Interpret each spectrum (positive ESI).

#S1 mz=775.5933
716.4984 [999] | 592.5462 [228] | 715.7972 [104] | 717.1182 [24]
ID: Tentative composition C42H84N2O8P+. A better scan would help confirm this. Much of the strong signal is not assigned to this ion. RT 19.3 min.

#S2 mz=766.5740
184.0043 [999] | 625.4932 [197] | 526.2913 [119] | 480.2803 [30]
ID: Tentative composition C44H81NO7P+. RT 19.6 min.

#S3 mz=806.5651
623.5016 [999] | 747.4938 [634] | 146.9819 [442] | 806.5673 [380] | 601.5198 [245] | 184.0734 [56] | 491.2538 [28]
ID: Probably PC 36:3, C44H82NO8P, as [M+Na]+. RT 19.6 min.
Annotated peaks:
146.9819: C2H5NaO4P+
601.5198: C39H69O4+
747.4938: C41H73NaO8P+ (loss of C3H9N)
806.5673: C44H82NNaO8P+ precursor

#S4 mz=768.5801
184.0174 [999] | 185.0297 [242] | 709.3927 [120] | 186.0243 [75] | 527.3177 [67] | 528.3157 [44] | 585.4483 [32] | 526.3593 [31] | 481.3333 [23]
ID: Tentative composition C44H81NO7P+. What was isolated is the M+2 isotope of that ion. RT 19.6 min.

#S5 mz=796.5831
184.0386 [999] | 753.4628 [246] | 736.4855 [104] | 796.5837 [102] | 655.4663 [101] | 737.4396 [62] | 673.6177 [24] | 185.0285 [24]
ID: C45H83NO8P+; most likely C45H82NO8P as [M+H]+. No structure assigned. Likely class: Glycerophospholipids. RT 19.8 min.
Annotated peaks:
184.0386: C11H6NO2+
796.5837: C45H83NO8P+ precursor

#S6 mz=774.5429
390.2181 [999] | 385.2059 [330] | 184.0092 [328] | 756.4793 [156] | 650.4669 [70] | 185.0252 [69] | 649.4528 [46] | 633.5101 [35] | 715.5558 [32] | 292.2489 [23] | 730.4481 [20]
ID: Composition C45H77NO7P+; not identified further. Likely class: Glycerophospholipids. A better scan would help confirm this. RT 19.8 min.
Annotated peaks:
390.2181: C22H33NO3P+

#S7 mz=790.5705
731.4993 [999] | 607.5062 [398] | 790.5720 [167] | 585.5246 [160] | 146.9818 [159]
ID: C44H82NNaO7P+; most likely C44H82NO7P as [M+Na]+. No structure assigned. Likely class: Glycerophospholipids. RT 19.9 min.
Annotated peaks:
146.9818: C2H5NaO4P+
585.5246: C39H69O3+
731.4993: C41H73NaO7P+ (loss of C3H9N)
790.5720: C44H82NNaO7P+ precursor

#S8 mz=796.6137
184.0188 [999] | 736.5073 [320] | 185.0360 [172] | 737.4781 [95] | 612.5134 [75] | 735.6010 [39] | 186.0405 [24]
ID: Tentative composition C46H85NO7P+. What was isolated is the M+2 isotope of that ion. RT 20.0 min.

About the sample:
Organism: Homo sapiens
Acquired on: LTQ Velos ETD
Study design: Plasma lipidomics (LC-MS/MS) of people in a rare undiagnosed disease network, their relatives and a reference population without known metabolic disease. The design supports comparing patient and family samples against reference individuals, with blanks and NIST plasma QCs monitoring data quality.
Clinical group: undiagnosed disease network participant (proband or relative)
Method: LC-MS/MS lipidomics positive mode
Material: blood plasma
Title: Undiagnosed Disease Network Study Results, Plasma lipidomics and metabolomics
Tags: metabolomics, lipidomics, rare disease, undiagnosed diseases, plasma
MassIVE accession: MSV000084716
